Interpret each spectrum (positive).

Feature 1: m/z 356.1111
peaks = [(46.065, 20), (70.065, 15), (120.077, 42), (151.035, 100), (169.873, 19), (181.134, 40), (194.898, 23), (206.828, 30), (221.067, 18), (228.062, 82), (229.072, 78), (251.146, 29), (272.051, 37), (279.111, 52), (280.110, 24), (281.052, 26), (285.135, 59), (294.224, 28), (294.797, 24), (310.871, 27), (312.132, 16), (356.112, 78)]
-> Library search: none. No confident formula. By mass alone: 70.065 C4H8N+, 46.065 C2H8N+.

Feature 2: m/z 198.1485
peaks = [(43.018, 15, "C2H3O+ (C9H17NO lost)"), (43.055, 31, "C3H7+ (C8H13NO2 lost)"), (55.054, 48, "C4H7+ (C7H13NO2 lost)"), (57.034, 61, "C3H5O+ (C8H15NO lost)"), (57.070, 29, "C4H9+ (C7H11NO2 lost)"), (67.054, 21, "C5H7+ (C6H13NO2 lost)"), (69.069, 100, "C5H9+ (C6H11NO2 lost)"), (71.051, 12), (71.085, 13, "C5H11+ (C6H9NO2 lost)"), (72.079, 26), (79.053, 36), (81.071, 20), (83.086, 69, "C6H11+ (C5H9NO2 lost)"), (93.071, 27), (95.085, 16, "C7H11+ (C4H9NO2 lost)"), (97.063, 32), (97.945, 16), (107.083, 23), (111.081, 25), (114.092, 22), (121.099, 19), (135.116, 25, "C10H15+ (CH5NO2 lost)")]
-> Ion formula probably C11H20NO2+. This spectrum alone may not be enough to confirm it. (p = 0.74).

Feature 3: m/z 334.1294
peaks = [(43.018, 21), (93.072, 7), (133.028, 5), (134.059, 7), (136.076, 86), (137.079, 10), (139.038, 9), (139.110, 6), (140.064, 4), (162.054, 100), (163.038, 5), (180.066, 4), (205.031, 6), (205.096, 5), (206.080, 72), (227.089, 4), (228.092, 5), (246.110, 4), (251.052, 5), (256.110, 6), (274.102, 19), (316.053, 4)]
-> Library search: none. No confident formula. By mass alone: 136.076 C8H10NO+, 43.018 C2H3O+. Possible markers: 136.076 (tyrosine immonium).

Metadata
Species: Homo sapiens
Acquired on: 6545 Q-TOF LC/MS
Data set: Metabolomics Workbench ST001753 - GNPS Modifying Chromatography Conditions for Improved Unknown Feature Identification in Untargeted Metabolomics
